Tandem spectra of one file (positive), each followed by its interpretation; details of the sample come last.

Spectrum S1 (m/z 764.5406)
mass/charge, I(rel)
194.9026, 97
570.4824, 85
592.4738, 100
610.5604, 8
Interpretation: Best ion formula, uncertain: C40H79NO10P+. A better scan would help confirm this. RT 16.0 min.

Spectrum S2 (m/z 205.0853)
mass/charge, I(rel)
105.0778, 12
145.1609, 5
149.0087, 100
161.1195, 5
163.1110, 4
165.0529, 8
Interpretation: Best ion formula, uncertain: C12H13O3+. A better scan would help confirm this. Much of the strong signal is not assigned to this ion. RT 16.6 min.

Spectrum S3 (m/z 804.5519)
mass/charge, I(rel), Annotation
184.0238, 100, C7H6NO5+
744.4734, 21, C43H69O8P+•
745.4718, 12, 
Interpretation: Probably PC 38:7, C46H78NO8P, as [M+H]+. A better scan would help confirm this. RT 16.6 min.

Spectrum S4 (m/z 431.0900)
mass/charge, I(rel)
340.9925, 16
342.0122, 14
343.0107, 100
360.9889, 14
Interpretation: Reads as inorganic or metal-containing ion. A better scan would help confirm this. RT 16.3 min.

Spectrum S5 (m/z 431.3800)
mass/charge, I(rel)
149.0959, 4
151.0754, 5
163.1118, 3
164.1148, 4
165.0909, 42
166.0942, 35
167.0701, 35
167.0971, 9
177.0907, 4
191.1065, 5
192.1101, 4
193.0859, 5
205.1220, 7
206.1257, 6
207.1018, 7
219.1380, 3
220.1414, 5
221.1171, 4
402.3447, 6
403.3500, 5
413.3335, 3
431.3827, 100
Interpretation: Neutral losses: C2H4 to 403.3500. Fragments with one fitting formula: 163.1118 C11H15O+, 149.0959 C10H13O+. No confident formula. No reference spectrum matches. RT 15.8 min.

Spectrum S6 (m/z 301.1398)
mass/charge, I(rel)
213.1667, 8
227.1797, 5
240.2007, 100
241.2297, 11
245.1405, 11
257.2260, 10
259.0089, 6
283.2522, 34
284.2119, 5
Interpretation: Ion formula C16H22NaO4+; adduct and structure open. This ion alone may not settle the call. RT 16.7 min.

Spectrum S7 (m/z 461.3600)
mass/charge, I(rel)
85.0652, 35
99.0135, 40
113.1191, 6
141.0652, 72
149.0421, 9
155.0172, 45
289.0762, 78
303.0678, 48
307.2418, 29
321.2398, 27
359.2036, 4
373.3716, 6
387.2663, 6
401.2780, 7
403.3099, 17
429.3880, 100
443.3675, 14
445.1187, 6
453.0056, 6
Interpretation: Best ion formula, uncertain: C29H49O4+. A better scan would help confirm this. Much of the strong signal is not assigned to this ion. RT 16.2 min.

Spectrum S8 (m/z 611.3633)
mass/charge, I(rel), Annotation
443.1769, 12, C28H28O3P+
499.2390, 100, C32H36O3P+
555.3016, 25, C36H44O3P+ loss of C4H8
Interpretation: Best ion formula, uncertain: C40H52O3P+. Class: Benzene and substituted derivatives. RT 16.5 min.
Chance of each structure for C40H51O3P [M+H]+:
- CC(C)(C)c1ccc(OP(Oc2ccc(-c3ccccc3)cc2)Oc2ccc(C(C)(C)C)cc2C(C)(C)C)c(C(C)(C)C)c1 (in silico), p=10%
- not listed, p=90%

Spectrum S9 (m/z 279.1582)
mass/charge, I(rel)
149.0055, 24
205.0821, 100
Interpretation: Best ion formula, uncertain: C16H23O4+. Much of the strong signal is not assigned to this ion. RT 16.7 min.

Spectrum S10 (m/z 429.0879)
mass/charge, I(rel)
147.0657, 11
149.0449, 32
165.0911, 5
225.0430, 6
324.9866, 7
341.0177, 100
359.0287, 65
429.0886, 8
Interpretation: Reads as siloxane background ion. RT 16.1 min.

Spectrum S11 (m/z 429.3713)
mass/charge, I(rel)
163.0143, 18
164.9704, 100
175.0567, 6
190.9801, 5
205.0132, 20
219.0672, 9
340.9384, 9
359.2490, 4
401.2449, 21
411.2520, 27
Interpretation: Ion formula C29H49O2+; adduct and structure open. A better scan would help confirm this. Much of the strong signal is not assigned to this ion. RT 16.6 min.

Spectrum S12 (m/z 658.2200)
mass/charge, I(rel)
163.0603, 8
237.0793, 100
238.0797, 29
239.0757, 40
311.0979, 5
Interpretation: Formula candidates: C24H41N3O16P+, score 0.08. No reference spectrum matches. RT 16.5 min.

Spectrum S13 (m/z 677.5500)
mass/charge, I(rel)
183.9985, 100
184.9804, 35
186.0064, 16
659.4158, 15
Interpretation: Reads as inorganic or metal-containing ion. A better scan would help confirm this. RT 16.1 min.

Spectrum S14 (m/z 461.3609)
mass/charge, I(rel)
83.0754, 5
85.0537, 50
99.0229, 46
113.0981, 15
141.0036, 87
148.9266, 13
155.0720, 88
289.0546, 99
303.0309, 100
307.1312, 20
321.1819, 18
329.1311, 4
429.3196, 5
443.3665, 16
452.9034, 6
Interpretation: Ion formula C29H49O4+; adduct and structure open. A better scan would help confirm this. Much of the strong signal is not assigned to this ion. RT 16.6 min.

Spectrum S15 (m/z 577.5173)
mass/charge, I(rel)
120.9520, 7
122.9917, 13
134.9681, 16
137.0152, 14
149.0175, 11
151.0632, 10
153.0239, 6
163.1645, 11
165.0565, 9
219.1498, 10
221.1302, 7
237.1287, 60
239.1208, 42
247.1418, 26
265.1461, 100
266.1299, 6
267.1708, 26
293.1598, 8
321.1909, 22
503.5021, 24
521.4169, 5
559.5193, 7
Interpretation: Ion formula C37H69O4+; adduct and structure open. A better scan would help confirm this. RT 16.7 min.

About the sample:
Mass spectrometer: LTQ Velos ETD
Method: LC-MS/MS lipidomics, positive mode
Run type: pooled QC
Data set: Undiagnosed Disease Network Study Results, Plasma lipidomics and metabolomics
